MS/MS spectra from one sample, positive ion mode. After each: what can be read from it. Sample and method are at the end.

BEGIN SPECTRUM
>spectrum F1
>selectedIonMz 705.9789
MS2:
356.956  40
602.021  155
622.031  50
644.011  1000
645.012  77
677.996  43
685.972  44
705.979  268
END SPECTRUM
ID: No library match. Ranked ion formulas (unconfirmed): C19H22FKNO20S2+ (score 0.86, explains 81%). Top candidate: [M+K]+ of C19H22FNO20S2. Under C19H22FKNO20S2+: peaks explained: 685.972 C19H21KNO20S2+, 622.031 C19H21KNO20+, 602.021 C17H22FKNO17S+. Retention time: 0.1 min.

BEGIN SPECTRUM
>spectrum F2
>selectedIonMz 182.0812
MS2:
77.040  105
91.055  1000 "C7H7+ benzyl/tropylium"
95.049  219 "C6H7O+ (piece *c1ccc(O)cc1)"
97.969  314
107.049  178 "C7H7O+ hydroxybenzyl"
109.062  108
113.966  98
118.940  100
119.049  723 "C8H7O+"
123.044  497 "C7H7O2+"
134.059  79 "C8H8NO+"
136.075  859 "C8H10NO+ tyrosine immonium"
147.043  197
148.075  217
END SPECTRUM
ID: Likely Tyrosine, NC(Cc1ccc(O)cc1)C(=O)O (C9H11NO3, [M+H]+). (p = 0.87). Retention time: 0.4 min.
Chance of each structure for C9H11NO3 [M+H]+: Tyrosine, NC(Cc1ccc(O)cc1)C(=O)O, p=0.87; not listed, p=0.13

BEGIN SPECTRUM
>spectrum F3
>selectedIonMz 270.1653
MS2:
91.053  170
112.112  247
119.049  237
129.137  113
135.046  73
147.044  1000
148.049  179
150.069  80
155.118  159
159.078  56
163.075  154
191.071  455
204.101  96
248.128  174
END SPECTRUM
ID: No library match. Formula: undetermined. Low-mass fragments fit 112.112 C7H14N+. Retention time: 3.7 min.

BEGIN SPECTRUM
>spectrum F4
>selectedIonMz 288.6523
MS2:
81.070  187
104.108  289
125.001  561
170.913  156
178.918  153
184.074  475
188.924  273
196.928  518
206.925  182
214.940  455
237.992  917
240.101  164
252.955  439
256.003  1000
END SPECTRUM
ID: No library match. Formula: undetermined. Low-mass fragments fit 81.070 C6H9+. Retention time: 6.9 min.

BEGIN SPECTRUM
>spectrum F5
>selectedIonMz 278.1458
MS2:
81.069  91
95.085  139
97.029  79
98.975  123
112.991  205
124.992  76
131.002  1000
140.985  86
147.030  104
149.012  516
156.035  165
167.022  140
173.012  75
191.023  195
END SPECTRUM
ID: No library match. Formula: undetermined. Low-mass fragments fit 95.085 C7H11+. Retention time: 7.2 min.

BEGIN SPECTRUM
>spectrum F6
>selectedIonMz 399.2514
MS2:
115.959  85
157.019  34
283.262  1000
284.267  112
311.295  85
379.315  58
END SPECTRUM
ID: Composition C18H40O7P+; not identified further. This scan alone may not settle the call. Some main peaks are unassigned, so the spectrum may be mixed. Retention time: 7.4 min.

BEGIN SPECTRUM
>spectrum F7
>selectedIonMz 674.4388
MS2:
184.073  1000 "C5H15NO4P+"
346.271  122
347.275  310
348.280  83
351.173  59
353.201  43
674.438  73 "precursor"
END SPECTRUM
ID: Ion formula probably C35H65NO9P+. Likely class: Glycerophospholipids. (p = 0.64). Retention time: 7.7 min.

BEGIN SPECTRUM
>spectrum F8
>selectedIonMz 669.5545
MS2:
184.075  164 "C12H10NO+"
238.179  77
346.272  1000 "C20H37NNaO2+"
347.275  251
348.277  53
622.041  71
END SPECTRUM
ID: Ion formula probably C40H74N2NaO4+. (p = 0.76). Retention time: 7.8 min.

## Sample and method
Source given for the study: food metagenome
Acquired on: maXis
Preparation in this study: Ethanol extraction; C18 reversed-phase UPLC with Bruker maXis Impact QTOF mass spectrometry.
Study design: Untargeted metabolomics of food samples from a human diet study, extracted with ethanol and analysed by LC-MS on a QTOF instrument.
Material: food
Extract: ethanol
Method: C18 RP-UPLC, Bruker maXis Impact QTOF
Title: ONR - Human Diet - QTOF
